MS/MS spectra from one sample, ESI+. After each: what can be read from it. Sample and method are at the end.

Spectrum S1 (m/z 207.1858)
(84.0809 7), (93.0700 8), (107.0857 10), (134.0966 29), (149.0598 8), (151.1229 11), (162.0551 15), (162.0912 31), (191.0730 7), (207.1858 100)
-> Best ion formula, uncertain: C13H23N2+. The call may need more than this one scan. Observed at 159 s.

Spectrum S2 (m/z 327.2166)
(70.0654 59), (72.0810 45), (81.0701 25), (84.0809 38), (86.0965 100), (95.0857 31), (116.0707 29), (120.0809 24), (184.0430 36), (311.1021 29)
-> Small ions: 120.0809 C8H10N+, 116.0707 C5H10NO2+, 95.0857 C7H11+, 86.0965 C5H12N+, 84.0809 C5H10N+, 81.0701 C6H9+, 72.0810 C4H10N+, 70.0654 C4H8N+. Often a marker: 120.0809 (phenylalanine immonium), 86.0965 (leucine or isoleucine immonium), 84.0809 (lysine or pipecolate immonium); isomers are possible. Observed at 161 s.

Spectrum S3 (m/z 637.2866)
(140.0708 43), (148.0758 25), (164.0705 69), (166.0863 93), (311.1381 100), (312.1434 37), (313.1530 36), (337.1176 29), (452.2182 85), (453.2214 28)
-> Best ion formula, uncertain: C33H41N4O9+. Confidence 0.74. Observed at 161 s.
Peak assignments: 452.2182 = C25H30N3O5+; 337.1176 = C19H17N2O4+; 311.1381 = C18H19N2O3+; 166.0863 = C9H12NO2+; 164.0705 = C9H10NO2+; 148.0758 = C9H10NO+; 140.0708 = C7H10NO2+

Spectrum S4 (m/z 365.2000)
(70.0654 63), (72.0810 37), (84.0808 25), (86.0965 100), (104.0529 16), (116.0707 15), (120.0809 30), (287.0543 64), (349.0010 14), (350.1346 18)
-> Small ions: 120.0809 C8H10N+, 116.0707 C5H10NO2+, 86.0965 C5H12N+, 84.0808 C5H10N+, 72.0810 C4H10N+, 70.0654 C4H8N+. Often a marker: 120.0809 (phenylalanine immonium), 86.0965 (leucine or isoleucine immonium), 84.0808 (lysine or pipecolate immonium); isomers are possible. Observed at 162 s.

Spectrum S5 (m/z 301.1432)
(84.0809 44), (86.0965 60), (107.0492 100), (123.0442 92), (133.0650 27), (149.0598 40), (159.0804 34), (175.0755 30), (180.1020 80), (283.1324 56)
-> Neutral losses: H2O to 283.1324. Small ions: 86.0965 C5H12N+, 84.0809 C5H10N+. Often a marker: 86.0965 (leucine or isoleucine immonium), 84.0809 (lysine or pipecolate immonium); isomers are possible. Observed at 163 s.

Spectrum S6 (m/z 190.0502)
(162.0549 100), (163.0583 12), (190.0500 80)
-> Likely Kynurenic acid, O=C(O)c1cc(=O)c2ccccc2[nH]1 (C10H7NO3, [M+H]+). Confidence 0.79. Observed at 165 s.
Peak assignments: 190.0500 = C10H8NO3+ precursor; 162.0549 = C9H8NO2+
Chance of each structure for C10H7NO3 [M+H]+: 79% Kynurenic acid, O=C(O)c1cc(=O)c2ccccc2[nH]1; 5% 8-hydroxy-2-quinolinecarboxylic acid, O=C(O)c1ccc2cccc(O)c2n1; 16% none of these

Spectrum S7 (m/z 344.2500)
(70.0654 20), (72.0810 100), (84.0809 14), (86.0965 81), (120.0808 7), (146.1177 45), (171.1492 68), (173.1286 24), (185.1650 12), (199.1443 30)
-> Small ions: 120.0808 C8H10N+, 86.0965 C5H12N+, 84.0809 C5H10N+, 72.0810 C4H10N+, 70.0654 C4H8N+. Often a marker: 86.0965 (leucine or isoleucine immonium), 70.0654 (proline immonium); isomers are possible. Observed at 165 s.

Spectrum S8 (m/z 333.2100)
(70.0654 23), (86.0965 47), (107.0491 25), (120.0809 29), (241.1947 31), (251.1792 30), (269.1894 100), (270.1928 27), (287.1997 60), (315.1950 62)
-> Best ion formula, uncertain: C14H29N4O5+. The call may need more than this one scan. Observed at 166 s.

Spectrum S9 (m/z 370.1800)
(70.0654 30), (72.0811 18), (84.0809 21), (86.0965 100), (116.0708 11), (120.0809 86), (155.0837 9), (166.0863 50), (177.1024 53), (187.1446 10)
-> [M+H]+ of C20H23N3O4; a weak lead is Gly-Phe-Phe, NCC(=O)NC(Cc1ccccc1)C(=O)NC(Cc1ccccc1)C(=O)O or something close to it. Likely class: Carboxylic acids and derivatives. Confidence 0.64. Observed at 166 s.
Peak assignments: 177.1024 = C10H13N2O+; 166.0863 = C9H12NO2+; 120.0809 = C8H10N+; 116.0708 = C5H10NO2+; 86.0965 = C5H12N+; 84.0809 = C5H10N+; 72.0811 = C4H10N+; 70.0654 = C4H8N+
Chance of each structure for C20H23N3O4 [M+H]+: 64% Gly-Phe-Phe, NCC(=O)NC(Cc1ccccc1)C(=O)NC(Cc1ccccc1)C(=O)O; 5% Phe-Gly-Phe, NC(Cc1ccccc1)C(=O)NCC(=O)NC(Cc1ccccc1)C(=O)O; 31% none of these

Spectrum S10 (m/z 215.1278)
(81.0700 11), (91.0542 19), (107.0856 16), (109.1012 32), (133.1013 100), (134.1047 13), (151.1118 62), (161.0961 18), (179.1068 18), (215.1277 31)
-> Tentatively the lipid FA 11:2;O2 (C11H18O4, [M+H]+). Confidence 0.60. Observed at 166 s.
Peak assignments: 215.1277 = C11H19O4+ precursor; 179.1068 = C11H15O2+; 161.0961 = C11H13O+; 151.1118 = C10H15O+; 133.1013 = C10H13+; 109.1012 = C8H13+; 107.0856 = C8H11+; 91.0542 = C7H7+; 81.0700 = C6H9+

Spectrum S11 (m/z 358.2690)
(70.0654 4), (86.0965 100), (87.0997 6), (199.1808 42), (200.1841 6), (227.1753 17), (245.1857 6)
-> Ion C18H36N3O4+, likely [M+H]+ of C18H35N3O4; structure open. Confidence 0.98. Observed at 167 s.
Peak assignments: 245.1857 = C12H25N2O3+; 227.1753 = C12H23N2O2+; 199.1808 = C11H23N2O+; 86.0965 = C5H12N+; 70.0654 = C4H8N+
Chance of each structure for C18H35N3O4 [M+H]+: 15% Leu-leu-leu, CC(C)CC(N)C(=O)NC(CC(C)C)C(=O)NC(CC(C)C)C(=O)O; 4% Ile-Ile-Ile, CCC(C)C(N)C(=O)NC(C(=O)NC(C(=O)O)C(C)CC)C(C)CC; 81% none of these

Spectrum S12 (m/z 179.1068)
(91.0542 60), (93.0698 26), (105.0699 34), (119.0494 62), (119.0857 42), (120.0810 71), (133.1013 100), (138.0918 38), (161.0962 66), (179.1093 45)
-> Neutral losses: H2O to 161.0962, CH2O2 to 133.1013, C2H4O2 to 119.0857. Small ions: 133.1013 C10H13+, 120.0810 C8H10N+, 119.0857 C9H11+, 105.0699 C8H9+, 93.0698 C7H9+, 91.0542 C7H7+. Often a marker: 120.0810 (phenylalanine immonium), 91.0542 (benzyl or tropylium); isomers are possible. Observed at 167 s.

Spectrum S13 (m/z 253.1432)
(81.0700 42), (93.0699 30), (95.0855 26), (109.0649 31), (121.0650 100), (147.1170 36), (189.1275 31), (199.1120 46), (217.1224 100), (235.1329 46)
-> Neutral losses: H2O to 235.1329, 2 H2O to 217.1224, 3 H2O to 199.1120, CH2O2 + H2O to 189.1275. Small ions: 147.1170 C11H15+, 95.0855 C7H11+, 93.0699 C7H9+, 81.0700 C6H9+. Observed at 168 s.

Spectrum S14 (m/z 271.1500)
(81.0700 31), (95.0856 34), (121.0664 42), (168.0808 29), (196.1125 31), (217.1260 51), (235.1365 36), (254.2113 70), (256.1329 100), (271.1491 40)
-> Small ions: 95.0856 C7H11+, 81.0700 C6H9+. Observed at 169 s.

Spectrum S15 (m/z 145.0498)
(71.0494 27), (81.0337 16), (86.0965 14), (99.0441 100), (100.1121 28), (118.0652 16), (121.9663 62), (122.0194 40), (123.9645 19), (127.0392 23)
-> Neutral losses: H2O to 127.0392, CH2O2 to 99.0441, CH2O2 + H2O to 81.0337, C2H2O3 to 71.0494. Observed at 170 s.

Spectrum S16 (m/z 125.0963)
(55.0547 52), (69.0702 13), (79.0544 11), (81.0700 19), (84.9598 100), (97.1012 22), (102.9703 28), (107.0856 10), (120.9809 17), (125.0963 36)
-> Ion C8H13O+, likely [M+H]+ of C8H12O; structure open. Observed at 171 s.

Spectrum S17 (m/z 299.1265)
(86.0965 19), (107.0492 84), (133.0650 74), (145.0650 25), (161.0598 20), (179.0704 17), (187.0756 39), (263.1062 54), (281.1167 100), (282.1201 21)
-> Neutral losses: H2O to 281.1167, 2 H2O to 263.1062. Small ions: 86.0965 C5H12N+. Often a marker: 86.0965 (leucine or isoleucine immonium); isomers are possible. Observed at 172 s.

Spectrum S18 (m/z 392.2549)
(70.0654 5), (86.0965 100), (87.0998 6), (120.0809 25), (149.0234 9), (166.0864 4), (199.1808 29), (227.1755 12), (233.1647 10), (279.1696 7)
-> [M+H]+ of C21H33N3O4; a weak lead is Leu-Ile-Phe, CCC(C)C(NC(=O)C(N)CC(C)C)C(=O)NC(Cc1ccccc1)C(=O)O or something close to it. Confidence 0.52. Observed at 172 s.
Peak assignments: 279.1696 = C15H23N2O3+; 233.1647 = C14H21N2O+; 227.1755 = C12H23N2O2+; 199.1808 = C11H23N2O+; 166.0864 = C9H12NO2+; 149.0234 = C8H5O3+; 120.0809 = C8H10N+; 86.0965 = C5H12N+; 70.0654 = C4H8N+
Chance of each structure for C21H33N3O4 [M+H]+: 14% Leu-Leu-Phe, CC(C)CC(N)C(=O)NC(CC(C)C)C(=O)NC(Cc1ccccc1)C(=O)O; 5% Ile-Leu-Phe, CCC(C)C(N)C(=O)NC(CC(C)C)C(=O)NC(Cc1ccccc1)C(=O)O; 4% Ile-Ile-Phe, CCC(C)C(N)C(=O)NC(C(=O)NC(Cc1ccccc1)C(=O)O)C(C)CC; 3% Leu-Ile-Phe, CCC(C)C(NC(=O)C(N)CC(C)C)C(=O)NC(Cc1ccccc1)C(=O)O; 74% none of these

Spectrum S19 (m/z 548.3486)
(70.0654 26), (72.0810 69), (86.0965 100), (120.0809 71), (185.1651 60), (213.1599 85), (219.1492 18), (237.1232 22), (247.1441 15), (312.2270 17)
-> Ion C28H46N5O6+, likely [M+H]+ of C28H45N5O6; structure open. Confidence 0.86. Observed at 173 s.
Peak assignments: 247.1441 = C14H19N2O2+; 237.1232 = C12H17N2O3+; 219.1492 = C13H19N2O+; 213.1599 = C11H21N2O2+; 185.1651 = C10H21N2O+; 120.0809 = C8H10N+; 86.0965 = C5H12N+; 72.0810 = C4H10N+; 70.0654 = C4H8N+

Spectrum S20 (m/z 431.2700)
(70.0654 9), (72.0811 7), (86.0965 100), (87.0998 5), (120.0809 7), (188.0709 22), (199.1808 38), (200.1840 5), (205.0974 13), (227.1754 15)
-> Formula candidates: C28H35N2O2+ (score 0.11, explains 86%). Small ions: 120.0809 C8H10N+, 86.0965 C5H12N+, 72.0811 C4H10N+, 70.0654 C4H8N+. Often a marker: 86.0965 (leucine or isoleucine immonium); isomers are possible. Observed at 173 s.

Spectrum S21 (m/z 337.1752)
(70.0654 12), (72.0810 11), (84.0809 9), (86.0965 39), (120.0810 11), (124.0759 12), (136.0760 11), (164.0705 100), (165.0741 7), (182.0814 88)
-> Best ion formula, uncertain: C17H25N2O5+. This ion alone may not settle the call. Confidence 0.82. Observed at 174 s.
Peak assignments: 182.0814 = C9H12NO3+; 164.0705 = C9H10NO2+; 136.0760 = C8H10NO+; 124.0759 = C7H10NO+; 120.0810 = C8H10N+; 86.0965 = C5H12N+; 84.0809 = C5H10N+; 72.0810 = C4H10N+; 70.0654 = C4H8N+

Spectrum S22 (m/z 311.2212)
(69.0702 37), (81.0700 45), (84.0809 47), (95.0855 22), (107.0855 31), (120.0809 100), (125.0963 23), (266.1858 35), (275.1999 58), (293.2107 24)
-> Neutral losses: H2O to 293.2107, 2 H2O to 275.1999. Small ions: 120.0809 C8H10N+, 107.0855 C8H11+, 95.0855 C7H11+, 84.0809 C5H10N+, 81.0700 C6H9+, 69.0702 C5H9+. Often a marker: 120.0809 (phenylalanine immonium), 84.0809 (lysine or pipecolate immonium); isomers are possible. Observed at 175 s.

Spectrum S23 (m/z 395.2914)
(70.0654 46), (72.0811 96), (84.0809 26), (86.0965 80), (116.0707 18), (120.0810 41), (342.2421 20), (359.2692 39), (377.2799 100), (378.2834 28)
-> Formula candidates: C22H39N2O4+ (score 0.60, explains 85%). Top candidate: [M+H]+ of C22H38N2O4. If C22H39N2O4+: fragments: 377.2799 C22H37N2O3+, 359.2692 C22H35N2O2+, 342.2421 C22H32NO2+, 120.0810 C8H10N+, 116.0707 C5H10NO2+, 86.0965 C5H12N+, 84.0809 C5H10N+, 72.0811 C4H10N+, 70.0654 C4H8N+. Neutral losses: H2O to 377.2799, 2 H2O to 359.2692. Observed at 175 s.

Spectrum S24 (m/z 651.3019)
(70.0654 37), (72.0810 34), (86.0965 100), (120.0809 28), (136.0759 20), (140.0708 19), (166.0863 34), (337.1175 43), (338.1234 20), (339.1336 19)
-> Ion C34H43N4O9+, likely [M+H]+ of C34H42N4O9; structure open. A better scan would help confirm this. Confidence 0.81. Observed at 178 s.
Peak assignments: 339.1336 = C19H19N2O4+; 337.1175 = C19H17N2O4+; 166.0863 = C9H12NO2+; 140.0708 = C7H10NO2+; 136.0759 = C8H10NO+; 120.0809 = C8H10N+; 86.0965 = C5H12N+; 72.0810 = C4H10N+; 70.0654 = C4H8N+

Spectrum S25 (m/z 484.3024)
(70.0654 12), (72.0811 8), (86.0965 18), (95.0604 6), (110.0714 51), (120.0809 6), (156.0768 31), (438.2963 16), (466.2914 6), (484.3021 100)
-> Best ion formula, uncertain: C24H42N3O7+. Confidence 0.54. Observed at 179 s.
Peak assignments: 484.3021 = C24H42N3O7+ precursor; 466.2914 = C24H40N3O6+; 438.2963 = C23H40N3O5+; 156.0768 = C6H10N3O2+; 120.0809 = C8H10N+; 110.0714 = C5H8N3+; 95.0604 = C5H7N2+; 86.0965 = C5H12N+; 72.0811 = C4H10N+; 70.0654 = C4H8N+

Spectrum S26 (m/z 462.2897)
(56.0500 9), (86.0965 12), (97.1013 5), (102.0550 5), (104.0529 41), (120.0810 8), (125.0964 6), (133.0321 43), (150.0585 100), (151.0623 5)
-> Best ion formula, uncertain: C23H44NO6S+. Confidence 0.72. Observed at 180 s.
Peak assignments: 150.0585 = C5H12NO2S+; 133.0321 = C5H9O2S+; 125.0964 = C8H13O+; 120.0810 = C8H10N+; 104.0529 = C4H10NS+; 102.0550 = C4H8NO2+; 97.1013 = C7H13+; 86.0965 = C5H12N+; 56.0500 = C3H6N+

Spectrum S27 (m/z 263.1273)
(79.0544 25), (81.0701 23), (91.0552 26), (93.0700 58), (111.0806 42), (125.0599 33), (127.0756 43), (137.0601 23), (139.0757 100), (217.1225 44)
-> Neutral losses: CH2O2 to 217.1225. Small ions: 93.0700 C7H9+, 91.0552 C7H7+, 81.0701 C6H9+, 79.0544 C6H7+. Often a marker: 91.0552 (benzyl or tropylium); isomers are possible. Observed at 180 s.

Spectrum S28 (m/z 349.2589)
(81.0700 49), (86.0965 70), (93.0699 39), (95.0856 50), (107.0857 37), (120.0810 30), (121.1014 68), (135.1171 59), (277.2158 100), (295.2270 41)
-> Neutral losses: 3 H2O to 295.2270. Small ions: 135.1171 C10H15+, 120.0810 C8H10N+, 107.0857 C8H11+, 95.0856 C7H11+, 93.0699 C7H9+, 86.0965 C5H12N+, 81.0700 C6H9+. Often a marker: 120.0810 (phenylalanine immonium), 86.0965 (leucine or isoleucine immonium); isomers are possible. Observed at 181 s.

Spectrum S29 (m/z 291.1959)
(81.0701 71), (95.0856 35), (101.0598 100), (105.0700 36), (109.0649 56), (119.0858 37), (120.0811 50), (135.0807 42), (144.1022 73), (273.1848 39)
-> Neutral losses: H2O to 273.1848. Small ions: 119.0858 C9H11+, 105.0700 C8H9+, 95.0856 C7H11+, 81.0701 C6H9+. Observed at 182 s.

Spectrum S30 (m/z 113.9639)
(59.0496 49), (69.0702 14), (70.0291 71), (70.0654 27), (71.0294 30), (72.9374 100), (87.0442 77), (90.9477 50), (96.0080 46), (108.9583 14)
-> Probably not a sample metabolite as such: iron adduct ion, FeC2H4NO+. Confidence 0.97. Observed at 182 s.

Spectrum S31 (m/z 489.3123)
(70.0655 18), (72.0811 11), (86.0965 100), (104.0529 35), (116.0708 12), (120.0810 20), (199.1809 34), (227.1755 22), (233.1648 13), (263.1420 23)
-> Best ion formula, uncertain: C23H45N4O5S+. Confidence 0.76. Observed at 182 s.
Peak assignments: 233.1648 = C14H21N2O+; 227.1755 = C12H23N2O2+; 199.1809 = C11H23N2O+; 120.0810 = C8H10N+; 116.0708 = C5H10NO2+; 104.0529 = C4H10NS+; 86.0965 = C5H12N+; 72.0811 = C4H10N+; 70.0655 = C4H8N+

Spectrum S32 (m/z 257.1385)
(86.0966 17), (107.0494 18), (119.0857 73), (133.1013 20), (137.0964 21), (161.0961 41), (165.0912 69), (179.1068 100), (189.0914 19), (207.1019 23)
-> Small ions: 133.1013 C10H13+, 119.0857 C9H11+, 86.0966 C5H12N+. Often a marker: 86.0966 (leucine or isoleucine immonium); isomers are possible. Observed at 182 s.

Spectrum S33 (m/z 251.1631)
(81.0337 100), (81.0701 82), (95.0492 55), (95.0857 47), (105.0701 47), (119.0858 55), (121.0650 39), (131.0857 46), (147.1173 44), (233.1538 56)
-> Neutral losses: H2O to 233.1538. Small ions: 147.1173 C11H15+, 131.0857 C10H11+, 119.0858 C9H11+, 105.0701 C8H9+, 95.0857 C7H11+, 81.0701 C6H9+. Observed at 183 s.

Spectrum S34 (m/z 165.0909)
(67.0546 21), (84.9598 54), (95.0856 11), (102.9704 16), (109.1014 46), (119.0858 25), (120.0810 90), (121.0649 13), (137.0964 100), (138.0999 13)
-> Neutral losses: CO to 137.0964, CH2O2 to 119.0858. Small ions: 120.0810 C8H10N+, 119.0858 C9H11+, 109.1014 C8H13+, 95.0856 C7H11+, 67.0546 C5H7+. Often a marker: 120.0810 (phenylalanine immonium); isomers are possible. Observed at 183 s.

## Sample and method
Source: Mus musculus
MS platform: Q Exactive
Genotype: Ldlr knockout
Treatment: intermittent hypoxia and hypercapnia
Material: feces
Medium: high-fat diet
Method: RPLC positive mode Q Exactive
Time: age 10 weeks
Health: obstructive sleep apnea model
Dataset: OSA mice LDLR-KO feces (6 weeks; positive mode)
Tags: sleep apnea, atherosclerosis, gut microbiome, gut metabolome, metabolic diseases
